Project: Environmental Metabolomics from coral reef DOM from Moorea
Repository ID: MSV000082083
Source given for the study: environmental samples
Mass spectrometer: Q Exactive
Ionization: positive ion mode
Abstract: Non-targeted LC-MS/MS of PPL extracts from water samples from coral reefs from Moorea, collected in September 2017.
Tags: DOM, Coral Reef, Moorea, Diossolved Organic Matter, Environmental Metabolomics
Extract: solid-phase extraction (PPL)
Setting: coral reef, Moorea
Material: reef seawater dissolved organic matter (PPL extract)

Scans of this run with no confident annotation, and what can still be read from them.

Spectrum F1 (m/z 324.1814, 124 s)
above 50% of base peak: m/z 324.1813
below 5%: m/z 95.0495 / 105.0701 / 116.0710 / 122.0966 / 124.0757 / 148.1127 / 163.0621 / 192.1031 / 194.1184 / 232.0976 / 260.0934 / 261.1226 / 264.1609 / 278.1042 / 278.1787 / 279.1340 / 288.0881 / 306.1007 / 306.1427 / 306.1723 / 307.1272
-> Low-mass fragments fit 148.1127 C10H14N+, 124.0757 C7H10NO+, 122.0966 C8H12N+, 116.0710 C5H10NO2+, 105.0701 C8H9+, 95.0495 C6H7O+.

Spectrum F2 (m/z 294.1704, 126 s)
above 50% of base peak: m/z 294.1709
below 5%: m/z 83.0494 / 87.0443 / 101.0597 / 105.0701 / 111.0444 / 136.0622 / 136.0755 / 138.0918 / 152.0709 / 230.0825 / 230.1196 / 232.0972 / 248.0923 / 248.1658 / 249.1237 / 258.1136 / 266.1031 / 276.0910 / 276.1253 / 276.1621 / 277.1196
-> Low-mass fragments fit 152.0709 C8H10NO2+, 138.0918 C8H12NO+, 136.0622 C5H6N5+, 111.0444 C6H7O2+, 105.0701 C8H9+, 101.0597 C5H9O2+, 87.0443 C4H7O2+, 83.0494 C5H7O+. Commonly read as 136.0622 (protonated adenine), though other structures fit.

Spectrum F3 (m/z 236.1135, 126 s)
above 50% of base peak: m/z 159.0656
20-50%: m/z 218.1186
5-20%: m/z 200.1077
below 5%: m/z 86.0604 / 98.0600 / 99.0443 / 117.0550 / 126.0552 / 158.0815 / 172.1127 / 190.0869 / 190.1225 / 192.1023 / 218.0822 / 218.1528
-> Low-mass fragments fit 159.0656 C7H11O4+.

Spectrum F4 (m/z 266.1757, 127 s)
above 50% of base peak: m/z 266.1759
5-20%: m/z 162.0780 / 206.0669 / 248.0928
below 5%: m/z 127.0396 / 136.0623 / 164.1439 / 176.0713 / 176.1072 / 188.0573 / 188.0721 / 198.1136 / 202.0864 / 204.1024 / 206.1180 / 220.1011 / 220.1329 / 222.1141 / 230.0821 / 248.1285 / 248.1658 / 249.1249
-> Low-mass fragments fit 164.1439 C11H18N+, 127.0396 C6H7O3+.

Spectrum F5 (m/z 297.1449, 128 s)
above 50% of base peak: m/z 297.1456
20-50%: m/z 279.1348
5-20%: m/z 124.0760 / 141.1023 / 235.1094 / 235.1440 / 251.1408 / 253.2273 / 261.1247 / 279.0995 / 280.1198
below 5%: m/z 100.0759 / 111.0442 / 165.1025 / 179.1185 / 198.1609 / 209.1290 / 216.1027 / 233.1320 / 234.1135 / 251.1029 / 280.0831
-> Low-mass fragments fit 165.1025 C9H13N2O+, 141.1023 C7H13N2O+, 124.0760 C7H10NO+, 111.0442 C6H7O2+, 100.0759 C5H10NO+.

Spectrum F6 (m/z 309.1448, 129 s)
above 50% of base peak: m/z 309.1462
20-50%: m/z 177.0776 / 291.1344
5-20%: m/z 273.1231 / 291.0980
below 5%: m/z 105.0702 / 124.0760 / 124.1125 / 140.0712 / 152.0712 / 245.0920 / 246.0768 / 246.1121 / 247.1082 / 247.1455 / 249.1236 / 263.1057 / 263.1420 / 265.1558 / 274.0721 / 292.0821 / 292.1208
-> Low-mass fragments fit 152.0712 C8H10NO2+, 140.0712 C7H10NO2+, 124.1125 C8H14N+, 124.0760 C7H10NO+, 105.0702 C8H9+.

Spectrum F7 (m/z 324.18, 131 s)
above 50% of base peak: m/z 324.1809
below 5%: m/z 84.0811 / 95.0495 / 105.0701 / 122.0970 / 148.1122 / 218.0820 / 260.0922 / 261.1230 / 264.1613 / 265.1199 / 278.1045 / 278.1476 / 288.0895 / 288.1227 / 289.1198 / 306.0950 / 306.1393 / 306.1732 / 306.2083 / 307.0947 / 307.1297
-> Low-mass fragments fit 148.1122 C10H14N+, 122.0970 C8H12N+, 105.0701 C8H9+, 95.0495 C6H7O+, 84.0811 C5H10N+. Commonly read as 84.0811 (lysine or pipecolate immonium), though other structures fit.

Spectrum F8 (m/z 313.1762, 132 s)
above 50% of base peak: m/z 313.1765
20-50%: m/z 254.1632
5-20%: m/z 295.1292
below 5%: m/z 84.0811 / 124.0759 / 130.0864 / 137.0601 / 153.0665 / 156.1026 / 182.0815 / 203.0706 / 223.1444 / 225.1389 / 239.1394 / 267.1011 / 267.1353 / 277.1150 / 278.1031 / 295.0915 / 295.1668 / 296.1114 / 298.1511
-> Low-mass fragments fit 156.1026 C8H14NO2+, 153.0665 C7H9N2O2+, 130.0864 C6H12NO2+, 124.0759 C7H10NO+, 84.0811 C5H10N+.

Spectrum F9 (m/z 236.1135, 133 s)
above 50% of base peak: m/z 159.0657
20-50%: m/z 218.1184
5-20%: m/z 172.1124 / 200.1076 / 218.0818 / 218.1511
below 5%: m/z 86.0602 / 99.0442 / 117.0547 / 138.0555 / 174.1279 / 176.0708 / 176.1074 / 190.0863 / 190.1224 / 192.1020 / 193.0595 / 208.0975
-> Low-mass fragments fit 159.0657 C7H11O4+.

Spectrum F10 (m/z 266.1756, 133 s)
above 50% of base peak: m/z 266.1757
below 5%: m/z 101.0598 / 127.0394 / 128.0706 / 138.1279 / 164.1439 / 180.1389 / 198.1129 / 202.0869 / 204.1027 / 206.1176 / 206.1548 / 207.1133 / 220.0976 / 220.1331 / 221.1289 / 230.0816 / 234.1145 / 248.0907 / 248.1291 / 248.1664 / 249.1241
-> Low-mass fragments fit 164.1439 C11H18N+, 138.1279 C9H16N+, 128.0706 C6H10NO2+, 127.0394 C6H7O3+, 101.0598 C5H9O2+.

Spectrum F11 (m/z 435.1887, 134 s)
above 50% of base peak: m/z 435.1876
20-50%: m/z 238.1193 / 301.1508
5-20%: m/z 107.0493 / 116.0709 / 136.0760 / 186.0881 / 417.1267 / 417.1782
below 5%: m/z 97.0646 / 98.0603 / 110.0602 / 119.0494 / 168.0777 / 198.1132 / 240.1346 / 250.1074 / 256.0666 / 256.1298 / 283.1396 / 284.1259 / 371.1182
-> Low-mass fragments fit 136.0760 C8H10NO+, 116.0709 C5H10NO2+, 107.0493 C7H7O+, 98.0603 C5H8NO+. Commonly read as 136.0760 (tyrosine immonium), though other structures fit.

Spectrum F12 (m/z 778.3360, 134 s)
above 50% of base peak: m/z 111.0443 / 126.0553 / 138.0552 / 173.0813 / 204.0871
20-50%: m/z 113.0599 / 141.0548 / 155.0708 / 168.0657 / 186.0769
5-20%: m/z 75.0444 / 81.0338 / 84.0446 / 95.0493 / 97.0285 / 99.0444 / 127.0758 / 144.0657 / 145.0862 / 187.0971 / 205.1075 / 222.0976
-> Low-mass fragments fit 173.0813 C8H13O4+, 168.0657 C8H10NO3+, 155.0708 C8H11O3+, 145.0862 C7H13O3+, 144.0657 C6H10NO3+, 141.0548 C7H9O3+, 138.0552 C7H8NO2+, 127.0758 C7H11O2+, 126.0553 C6H8NO2+, 113.0599 C6H9O2+, 111.0443 C6H7O2+, 99.0444 C5H7O2+, 97.0285 C5H5O2+, 95.0493 C6H7O+, 84.0446 C4H6NO+, 81.0338 C5H5O+, 75.0444 C3H7O2+.

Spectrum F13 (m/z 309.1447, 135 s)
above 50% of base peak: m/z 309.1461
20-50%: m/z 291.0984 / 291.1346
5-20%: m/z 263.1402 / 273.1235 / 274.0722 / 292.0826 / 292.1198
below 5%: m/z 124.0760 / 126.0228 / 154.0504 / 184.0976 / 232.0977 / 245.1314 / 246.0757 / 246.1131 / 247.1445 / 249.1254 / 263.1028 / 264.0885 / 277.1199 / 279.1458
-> Low-mass fragments fit 154.0504 C7H8NO3+, 124.0760 C7H10NO+.

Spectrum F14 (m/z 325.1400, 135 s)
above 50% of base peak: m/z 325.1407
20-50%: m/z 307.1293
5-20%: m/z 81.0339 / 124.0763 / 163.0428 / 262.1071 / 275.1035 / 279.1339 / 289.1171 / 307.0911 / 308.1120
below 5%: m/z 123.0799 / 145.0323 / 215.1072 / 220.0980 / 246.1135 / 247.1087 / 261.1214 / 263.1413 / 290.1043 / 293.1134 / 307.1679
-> Low-mass fragments fit 124.0763 C7H10NO+, 81.0339 C5H5O+.

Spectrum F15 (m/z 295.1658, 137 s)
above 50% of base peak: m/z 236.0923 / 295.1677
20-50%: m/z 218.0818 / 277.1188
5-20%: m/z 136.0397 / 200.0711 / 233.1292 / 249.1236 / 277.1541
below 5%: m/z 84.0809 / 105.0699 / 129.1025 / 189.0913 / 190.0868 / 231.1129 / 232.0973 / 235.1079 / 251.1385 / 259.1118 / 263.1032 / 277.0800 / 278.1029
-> Low-mass fragments fit 84.0809 C5H10N+.

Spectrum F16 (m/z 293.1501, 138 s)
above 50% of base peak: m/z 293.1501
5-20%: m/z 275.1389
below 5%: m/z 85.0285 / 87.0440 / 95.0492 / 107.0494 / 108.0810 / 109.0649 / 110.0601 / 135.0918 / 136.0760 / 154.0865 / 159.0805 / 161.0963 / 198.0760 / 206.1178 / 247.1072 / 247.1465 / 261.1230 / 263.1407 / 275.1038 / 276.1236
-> Low-mass fragments fit 154.0865 C8H12NO2+, 136.0760 C8H10NO+, 135.0918 C8H11N2+, 110.0601 C6H8NO+, 109.0649 C7H9O+, 108.0810 C7H10N+, 107.0494 C7H7O+, 95.0492 C6H7O+, 87.0440 C4H7O2+, 85.0285 C4H5O2+. Commonly read as 136.0760 (tyrosine immonium), though other structures fit.

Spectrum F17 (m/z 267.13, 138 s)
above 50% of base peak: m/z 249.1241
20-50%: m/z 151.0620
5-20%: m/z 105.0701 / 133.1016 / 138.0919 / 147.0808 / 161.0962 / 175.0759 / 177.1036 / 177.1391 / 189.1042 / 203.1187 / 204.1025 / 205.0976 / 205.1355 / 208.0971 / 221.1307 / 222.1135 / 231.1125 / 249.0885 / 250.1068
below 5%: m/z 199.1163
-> Likely calcium adduct ion: CaC10H27O3S+. Estimated probability 0.51.

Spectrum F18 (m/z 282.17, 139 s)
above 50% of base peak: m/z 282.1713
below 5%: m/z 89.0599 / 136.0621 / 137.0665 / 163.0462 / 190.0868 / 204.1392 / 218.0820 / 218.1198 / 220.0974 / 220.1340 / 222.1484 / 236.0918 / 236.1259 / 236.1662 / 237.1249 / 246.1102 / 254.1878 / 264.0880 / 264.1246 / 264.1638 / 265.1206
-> Low-mass fragments fit 136.0621 C5H6N5+, 89.0599 C4H9O2+. Commonly read as 136.0621 (protonated adenine), 89.0599 (polyethylene glycol unit), though other structures fit.

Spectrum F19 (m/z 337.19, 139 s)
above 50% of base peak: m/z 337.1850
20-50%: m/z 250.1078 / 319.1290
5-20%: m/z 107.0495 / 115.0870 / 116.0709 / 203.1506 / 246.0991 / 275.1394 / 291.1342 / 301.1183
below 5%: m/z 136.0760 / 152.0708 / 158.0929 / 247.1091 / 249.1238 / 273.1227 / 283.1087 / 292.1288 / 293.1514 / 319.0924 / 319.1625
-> Low-mass fragments fit 158.0929 C6H12N3O2+, 152.0708 C8H10NO2+, 136.0760 C8H10NO+, 116.0709 C5H10NO2+, 115.0870 C5H11N2O+, 107.0495 C7H7O+.

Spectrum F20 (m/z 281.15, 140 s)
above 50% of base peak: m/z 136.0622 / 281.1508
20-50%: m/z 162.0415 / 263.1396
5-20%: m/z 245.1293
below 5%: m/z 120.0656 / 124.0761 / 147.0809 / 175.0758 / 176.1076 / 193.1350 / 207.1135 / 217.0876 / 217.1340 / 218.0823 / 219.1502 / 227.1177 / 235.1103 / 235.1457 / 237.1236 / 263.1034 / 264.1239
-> Low-mass fragments fit 136.0622 C5H6N5+, 124.0761 C7H10NO+, 120.0656 C4H10NO3+. Commonly read as 136.0622 (protonated adenine), though other structures fit.

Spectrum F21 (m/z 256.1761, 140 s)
above 50% of base peak: m/z 89.0600 / 133.0862 / 239.1495
5-20%: m/z 151.0968 / 177.1125
below 5%: m/z 107.0705 / 195.1234
-> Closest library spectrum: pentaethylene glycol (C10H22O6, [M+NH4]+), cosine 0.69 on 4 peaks; too weak to name it. Low-mass fragments fit 151.0968 C6H15O4+.

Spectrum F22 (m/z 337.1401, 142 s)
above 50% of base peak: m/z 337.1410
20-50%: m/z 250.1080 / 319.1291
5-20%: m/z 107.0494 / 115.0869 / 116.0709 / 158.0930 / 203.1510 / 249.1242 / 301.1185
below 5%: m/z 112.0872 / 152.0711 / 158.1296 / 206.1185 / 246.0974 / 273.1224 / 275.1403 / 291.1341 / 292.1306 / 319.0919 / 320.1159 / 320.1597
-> Low-mass fragments fit 152.0711 C8H10NO2+, 116.0709 C5H10NO2+, 115.0869 C5H11N2O+, 112.0872 C5H10N3+, 107.0494 C7H7O+.
